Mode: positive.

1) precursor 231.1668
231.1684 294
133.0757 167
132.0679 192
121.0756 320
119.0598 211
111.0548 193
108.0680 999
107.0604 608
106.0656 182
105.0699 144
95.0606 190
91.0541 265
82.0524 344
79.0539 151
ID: Unknown. Retention time: 7.3 min.

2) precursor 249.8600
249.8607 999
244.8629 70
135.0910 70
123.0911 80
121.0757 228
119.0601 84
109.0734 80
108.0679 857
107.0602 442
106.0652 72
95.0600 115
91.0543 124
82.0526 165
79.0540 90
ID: Unknown. Retention time: 7.5 min.

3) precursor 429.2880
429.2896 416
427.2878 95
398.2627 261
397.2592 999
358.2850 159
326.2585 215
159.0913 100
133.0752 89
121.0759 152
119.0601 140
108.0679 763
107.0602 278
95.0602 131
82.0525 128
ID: Fragments with one fitting formula: 119.0601 C7H7N2+, 95.0602 C5H7N2+. Retention time: 7.3 min.

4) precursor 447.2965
447.2975 319 precursor
445.3308 230
445.2960 551
416.2744 167
415.2703 683 C23H35N4O3+ (CH4O lost)
344.2696 170 C21H34N3O+
289.2271 219 C18H29N2O+
133.0750 127
121.0761 230
119.0602 215 C7H7N2+
108.0679 999
107.0604 355 C6H7N2+
95.0604 125 C5H7N2+
82.0525 195
ID: Likely formula C24H38N4O4 ([M+H]+, ion C24H39N4O4+). This scan alone may not settle the call. (p = 0.76). Retention time: 7.4 min.

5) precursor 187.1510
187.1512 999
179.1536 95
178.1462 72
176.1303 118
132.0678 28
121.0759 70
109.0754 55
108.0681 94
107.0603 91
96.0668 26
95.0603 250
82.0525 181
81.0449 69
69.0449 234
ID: Unassigned. Retention time: 7.3 min.

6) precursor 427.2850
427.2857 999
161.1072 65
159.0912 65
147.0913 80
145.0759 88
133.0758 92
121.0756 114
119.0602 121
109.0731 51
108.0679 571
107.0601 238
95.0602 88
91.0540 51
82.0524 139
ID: Fragments with one fitting formula: 107.0601 C6H7N2+, 95.0602 C5H7N2+, 91.0540 C7H7+. Formula candidates: C28H35N4+ (score 0.18, explains 93%). Retention time: 7.5 min.

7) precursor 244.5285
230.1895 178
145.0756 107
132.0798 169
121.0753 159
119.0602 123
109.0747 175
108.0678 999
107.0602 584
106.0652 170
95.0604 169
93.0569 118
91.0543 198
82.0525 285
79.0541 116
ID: Unassigned. Retention time: 7.6 min.

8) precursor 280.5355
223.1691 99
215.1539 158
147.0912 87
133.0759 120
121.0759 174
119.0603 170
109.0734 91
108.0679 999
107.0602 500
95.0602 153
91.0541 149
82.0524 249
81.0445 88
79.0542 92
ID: Fragments with one fitting formula: 79.0542 C6H7+. Retention time: 7.4 min.

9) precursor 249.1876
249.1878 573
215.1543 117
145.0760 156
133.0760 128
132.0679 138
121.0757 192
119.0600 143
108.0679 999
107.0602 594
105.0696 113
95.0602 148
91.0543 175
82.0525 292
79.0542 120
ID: Unknown. Retention time: 7.4 min.

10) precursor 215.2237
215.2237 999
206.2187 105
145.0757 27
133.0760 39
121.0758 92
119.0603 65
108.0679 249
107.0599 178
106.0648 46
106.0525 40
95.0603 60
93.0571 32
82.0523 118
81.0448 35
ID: Formula candidates: C11H27N4+ (score 0.40, explains 57%). Retention time: 7.6 min.

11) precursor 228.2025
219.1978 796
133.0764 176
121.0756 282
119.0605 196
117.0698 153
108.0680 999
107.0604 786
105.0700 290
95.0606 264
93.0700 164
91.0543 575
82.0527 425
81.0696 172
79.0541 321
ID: No confident match or formula. Retention time: 7.3 min.

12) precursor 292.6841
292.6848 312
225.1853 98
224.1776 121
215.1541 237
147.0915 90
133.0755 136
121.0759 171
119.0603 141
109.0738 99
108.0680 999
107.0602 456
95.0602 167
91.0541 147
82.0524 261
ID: Fragments with one fitting formula: 91.0541 C7H7+. Retention time: 7.3 min.

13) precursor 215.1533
215.1537 672 precursor
159.0918 106
147.0914 79
145.0757 131
133.0758 182
121.0759 316
119.0602 321 C7H7N2+ (C7H12 lost)
108.0679 999
107.0603 679 C6H7N2+
106.0527 224
95.0604 141 C5H7N2+
91.0542 100 C7H7+
82.0526 335
81.0451 110 C4H5N2+
ID: Likely formula C14H18N2 ([M+H]+, ion C14H19N2+). (p = 0.72). Retention time: 7.5 min.

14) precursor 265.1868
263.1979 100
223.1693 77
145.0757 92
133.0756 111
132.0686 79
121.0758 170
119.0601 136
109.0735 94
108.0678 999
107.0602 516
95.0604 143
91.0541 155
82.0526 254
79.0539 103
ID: Unassigned. Retention time: 7.4 min.

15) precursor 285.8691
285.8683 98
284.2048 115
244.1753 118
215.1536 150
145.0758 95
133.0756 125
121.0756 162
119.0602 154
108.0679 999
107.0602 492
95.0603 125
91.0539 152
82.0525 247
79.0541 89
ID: Fragments with one fitting formula: 79.0541 C6H7+. Retention time: 7.5 min.

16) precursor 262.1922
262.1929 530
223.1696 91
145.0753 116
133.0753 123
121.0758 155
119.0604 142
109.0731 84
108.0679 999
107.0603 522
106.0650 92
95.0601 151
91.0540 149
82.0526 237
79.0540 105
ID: Fragments with one fitting formula: 106.0650 C7H8N+, 95.0601 C5H7N2+, 91.0540 C7H7+, 79.0540 C6H7+. Retention time: 7.3 min.

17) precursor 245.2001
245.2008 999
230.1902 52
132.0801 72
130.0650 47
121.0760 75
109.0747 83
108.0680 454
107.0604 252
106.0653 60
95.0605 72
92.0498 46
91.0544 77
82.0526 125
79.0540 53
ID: Formula candidates: C16H25N2+ (score 0.55, explains 100%). Under C16H25N2+: fragment formulas: 130.0650 C9H8N+, 109.0747 C6H9N2+, 107.0604 C6H7N2+, 106.0653 C7H8N+, 95.0605 C5H7N2+, 92.0498 C6H6N+, 91.0544 C7H7+, 79.0540 C6H7+. Retention time: 7.6 min.

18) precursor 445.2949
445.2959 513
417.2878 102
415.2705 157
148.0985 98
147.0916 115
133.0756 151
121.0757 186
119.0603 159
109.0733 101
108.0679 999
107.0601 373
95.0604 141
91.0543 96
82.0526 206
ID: Fragments with one fitting formula: 107.0601 C6H7N2+, 95.0604 C5H7N2+, 91.0543 C7H7+. Formula candidates: C28H37N4O+ (score 0.28, explains 96%). Retention time: 7.5 min.

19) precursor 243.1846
243.1852 607 precursor
233.9642 117
145.0758 156
121.0758 151
119.0602 150 C7H7N2+
109.0744 164
108.0677 999
107.0602 612 C6H7N2+
106.0649 175 C7H8N+
95.0600 280 C5H7N2+
93.0570 122
91.0538 194 C7H7+
82.0525 309
79.0541 115 C6H7+
ID: Ion formula probably C16H23N2+. Another ion of the same compound would help confirm this. (p = 0.52). Retention time: 7.4 min.

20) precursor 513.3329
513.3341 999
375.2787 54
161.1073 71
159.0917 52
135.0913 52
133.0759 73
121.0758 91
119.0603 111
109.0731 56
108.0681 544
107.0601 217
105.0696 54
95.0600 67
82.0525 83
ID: Fragments with one fitting formula: 105.0696 C8H9+, 95.0600 C5H7N2+. Formula candidates: C30H45N2O5+ (score 0.12, explains 92%). Retention time: 7.6 min.

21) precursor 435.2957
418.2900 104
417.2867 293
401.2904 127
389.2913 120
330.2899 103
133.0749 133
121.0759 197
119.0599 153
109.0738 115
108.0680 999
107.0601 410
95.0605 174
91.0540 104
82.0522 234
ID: Losses from the precursor: H2O to 417.2867, CH2O2 to 389.2913. Formula candidates: C23H39N4O4+ (score 0.56, explains 96%). The first would be C23H38N4O4 as [M+H]+. Under C23H39N4O4+: main product ions: 417.2867 C23H37N4O3+, 389.2913 C22H37N4O2+, 330.2899 C21H36N3+, 119.0599 C7H7N2+, 107.0601 C6H7N2+, 95.0605 C5H7N2+, 91.0540 C7H7+. Retention time: 7.4 min.

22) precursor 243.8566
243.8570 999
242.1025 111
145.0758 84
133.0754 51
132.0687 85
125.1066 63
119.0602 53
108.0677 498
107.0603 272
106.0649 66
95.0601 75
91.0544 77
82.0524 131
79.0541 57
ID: No confident match or formula. Retention time: 7.5 min.

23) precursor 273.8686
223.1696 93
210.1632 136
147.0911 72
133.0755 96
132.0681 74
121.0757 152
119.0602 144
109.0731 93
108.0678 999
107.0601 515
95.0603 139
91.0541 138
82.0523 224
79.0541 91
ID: Unknown. Retention time: 7.5 min.

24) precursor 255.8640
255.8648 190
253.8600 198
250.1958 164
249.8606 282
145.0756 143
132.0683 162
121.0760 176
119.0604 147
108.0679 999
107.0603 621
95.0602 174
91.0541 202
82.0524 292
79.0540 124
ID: Unknown. Retention time: 7.4 min.

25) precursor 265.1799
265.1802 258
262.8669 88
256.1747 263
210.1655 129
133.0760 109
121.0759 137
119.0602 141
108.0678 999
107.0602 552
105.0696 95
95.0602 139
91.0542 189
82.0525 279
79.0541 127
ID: Ion formula probably C16H25O3+. This spectrum alone may not be enough to confirm it. Some main peaks are unassigned, so the spectrum may be mixed. Retention time: 7.5 min.

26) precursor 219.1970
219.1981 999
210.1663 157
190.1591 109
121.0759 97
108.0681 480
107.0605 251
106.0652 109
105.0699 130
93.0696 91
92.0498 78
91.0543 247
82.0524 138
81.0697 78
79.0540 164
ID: Unknown. Retention time: 7.3 min.

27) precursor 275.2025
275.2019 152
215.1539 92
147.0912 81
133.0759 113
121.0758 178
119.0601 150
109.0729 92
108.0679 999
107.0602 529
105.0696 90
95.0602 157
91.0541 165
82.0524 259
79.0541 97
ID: Fragments with one fitting formula: 105.0696 C8H9+, 91.0541 C7H7+, 79.0541 C6H7+. Possible markers: 91.0541 (benzyl or tropylium). Retention time: 7.6 min.

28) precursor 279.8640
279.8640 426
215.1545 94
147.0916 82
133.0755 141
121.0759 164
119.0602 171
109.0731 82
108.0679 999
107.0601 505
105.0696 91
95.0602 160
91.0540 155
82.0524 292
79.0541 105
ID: Fragments with one fitting formula: 79.0541 C6H7+. Retention time: 7.6 min.

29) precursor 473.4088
473.4100 999 precursor
471.3479 131
455.4004 48 C30H51N2O+ (H2O lost)
133.0761 41
121.0759 49
119.0600 57 C7H7N2+
108.0679 273
107.0605 108 C6H7N2+
105.0699 64 C8H9+
95.0603 46 C5H7N2+
93.0700 50 C7H9+
91.0542 80 C7H7+
82.0522 57
79.0542 51 C6H7+
ID: Likely formula C30H52N2O2 ([M+H]+, ion C30H53N2O2+). (p = 0.72). Retention time: 7.3 min.
Candidates for C30H52N2O2 [M+H]+, with the chance of each: Leucettamol A, CC(N)C(O)CC=CCC=CCC=CCC=CCC=CCC=CCCCCCCC(O)C(C)N (0.35); not listed (0.65)

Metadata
Sample origin: Spongionella (sponge)
Sample metadata: method: C18 reversed phase, positive ESI, Bruker ImpactII Qq-TOF; extract: dichloromethane-methanol (1:1); setting: Solomon Islands; material: frozen sponge tissue
Dataset: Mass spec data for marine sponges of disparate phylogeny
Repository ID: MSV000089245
